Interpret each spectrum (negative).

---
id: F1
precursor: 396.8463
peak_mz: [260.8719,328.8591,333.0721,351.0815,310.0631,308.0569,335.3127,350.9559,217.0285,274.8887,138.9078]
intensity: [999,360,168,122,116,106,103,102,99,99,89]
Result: Likely inorganic or metal-containing ion. (p = 0.80) The spectrum may be mixed. Observed at 0.2 min. CE 35.

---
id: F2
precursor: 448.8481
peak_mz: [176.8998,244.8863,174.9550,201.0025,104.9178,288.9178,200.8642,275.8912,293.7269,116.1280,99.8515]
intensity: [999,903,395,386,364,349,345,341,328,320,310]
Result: Likely inorganic or metal-containing ion. (p = 0.65) The spectrum may be mixed. Observed at 0.1 min. CE 35.

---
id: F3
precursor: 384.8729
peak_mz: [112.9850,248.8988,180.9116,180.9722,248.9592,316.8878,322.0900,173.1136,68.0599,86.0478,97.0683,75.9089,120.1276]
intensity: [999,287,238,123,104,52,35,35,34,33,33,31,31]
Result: Likely inorganic or metal-containing ion. (p = 0.80) The spectrum may be mixed. Observed at 0.2 min. CE 35.

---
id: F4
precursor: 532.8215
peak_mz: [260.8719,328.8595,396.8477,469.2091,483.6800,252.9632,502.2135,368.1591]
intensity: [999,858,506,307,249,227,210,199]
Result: Likely inorganic or metal-containing ion. (p = 0.80). Observed at 0.2 min. CE 35.

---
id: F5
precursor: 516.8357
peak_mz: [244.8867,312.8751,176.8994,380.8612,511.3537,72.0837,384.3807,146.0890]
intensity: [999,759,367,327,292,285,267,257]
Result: Likely inorganic or metal-containing ion. (p = 0.80). Observed at 0.1 min. CE 35.

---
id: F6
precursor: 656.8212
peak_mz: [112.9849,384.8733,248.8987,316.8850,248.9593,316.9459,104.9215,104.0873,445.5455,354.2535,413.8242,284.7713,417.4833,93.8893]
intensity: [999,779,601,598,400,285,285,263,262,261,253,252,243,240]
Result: Likely inorganic or metal-containing ion. (p = 0.65). Observed at 0.1 min. CE 35.

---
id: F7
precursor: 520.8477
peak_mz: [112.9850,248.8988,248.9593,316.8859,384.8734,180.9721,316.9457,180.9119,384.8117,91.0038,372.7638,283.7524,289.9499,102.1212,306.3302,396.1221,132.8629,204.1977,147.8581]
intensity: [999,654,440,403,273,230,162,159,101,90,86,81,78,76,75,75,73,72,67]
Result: Likely inorganic or metal-containing ion. (p = 0.80) The spectrum may be mixed. Observed at 0.2 min. CE 35.

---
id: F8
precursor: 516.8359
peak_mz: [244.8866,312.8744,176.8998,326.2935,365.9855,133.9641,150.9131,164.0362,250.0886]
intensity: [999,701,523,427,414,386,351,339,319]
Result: Likely inorganic or metal-containing ion. (p = 0.65) The spectrum may be mixed. Observed at 0.2 min. CE 35.

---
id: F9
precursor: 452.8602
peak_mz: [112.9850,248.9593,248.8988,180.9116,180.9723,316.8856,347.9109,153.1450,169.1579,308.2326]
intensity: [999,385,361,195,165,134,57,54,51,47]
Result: Likely inorganic or metal-containing ion. (p = 0.80) The spectrum may be mixed. Observed at 0.1 min. CE 35.

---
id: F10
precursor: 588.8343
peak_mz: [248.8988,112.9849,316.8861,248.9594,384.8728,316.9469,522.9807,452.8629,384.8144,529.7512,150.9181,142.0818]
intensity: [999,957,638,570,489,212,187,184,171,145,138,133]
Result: Likely inorganic or metal-containing ion. (p = 0.80) The spectrum may be mixed. Observed at 0.2 min. CE 35.

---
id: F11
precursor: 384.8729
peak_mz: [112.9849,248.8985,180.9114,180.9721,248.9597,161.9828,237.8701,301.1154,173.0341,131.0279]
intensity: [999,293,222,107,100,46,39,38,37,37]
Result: Likely inorganic or metal-containing ion. (p = 0.80) The spectrum may be mixed. Observed at 0.1 min. CE 35.

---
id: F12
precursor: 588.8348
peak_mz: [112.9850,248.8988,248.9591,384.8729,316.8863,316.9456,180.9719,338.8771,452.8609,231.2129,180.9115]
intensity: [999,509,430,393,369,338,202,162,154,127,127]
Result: Likely inorganic or metal-containing ion. (p = 0.80) The spectrum may be mixed. Observed at 0.1 min. CE 35.

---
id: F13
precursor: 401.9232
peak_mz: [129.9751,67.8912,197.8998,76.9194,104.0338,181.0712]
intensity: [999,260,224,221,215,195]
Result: Likely inorganic or metal-containing ion. (p = 0.65). Observed at 0.1 min. CE 35.

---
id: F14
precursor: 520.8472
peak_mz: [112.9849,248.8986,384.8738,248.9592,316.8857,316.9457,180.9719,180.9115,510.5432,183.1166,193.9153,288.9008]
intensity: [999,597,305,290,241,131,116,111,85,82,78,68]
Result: Likely inorganic or metal-containing ion. (p = 0.80) The spectrum may be mixed. Observed at 0.1 min. CE 35.

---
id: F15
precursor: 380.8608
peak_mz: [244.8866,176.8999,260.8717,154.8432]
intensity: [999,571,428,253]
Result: Likely inorganic or metal-containing ion. (p = 0.65) The spectrum may be mixed. Observed at 0.2 min. CE 35.

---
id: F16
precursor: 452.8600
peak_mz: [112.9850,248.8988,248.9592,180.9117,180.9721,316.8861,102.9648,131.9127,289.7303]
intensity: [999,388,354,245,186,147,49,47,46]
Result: Likely inorganic or metal-containing ion. (p = 0.80) The spectrum may be mixed. Observed at 0.2 min. CE 35.

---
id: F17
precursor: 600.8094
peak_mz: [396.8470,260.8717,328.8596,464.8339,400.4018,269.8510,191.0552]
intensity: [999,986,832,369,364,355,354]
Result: Likely inorganic or metal-containing ion. (p = 0.80). Observed at 0.1 min. CE 35.

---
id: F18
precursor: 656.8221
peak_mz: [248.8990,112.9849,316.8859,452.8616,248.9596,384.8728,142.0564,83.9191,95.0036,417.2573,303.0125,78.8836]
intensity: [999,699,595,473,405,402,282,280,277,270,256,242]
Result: Likely inorganic or metal-containing ion. (p = 0.80). Observed at 0.2 min. CE 35.

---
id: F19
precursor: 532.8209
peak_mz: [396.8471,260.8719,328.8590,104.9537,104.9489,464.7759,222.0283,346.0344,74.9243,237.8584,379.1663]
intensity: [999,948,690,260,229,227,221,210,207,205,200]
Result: Likely inorganic or metal-containing ion. A better scan would help confirm this. (p = 0.78). Observed at 0.1 min. CE 35.

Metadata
Source: Homo sapiens
Mass spectrometer: Obitrap ID-X Tribrid
Material: tibial bone
Method: HILIC, negative ESI, metabolomics
Decomposition stage: Fresh
Time: 2-10 days (fresh, pre-placement)
Clinical group: deceased body donor
Dataset: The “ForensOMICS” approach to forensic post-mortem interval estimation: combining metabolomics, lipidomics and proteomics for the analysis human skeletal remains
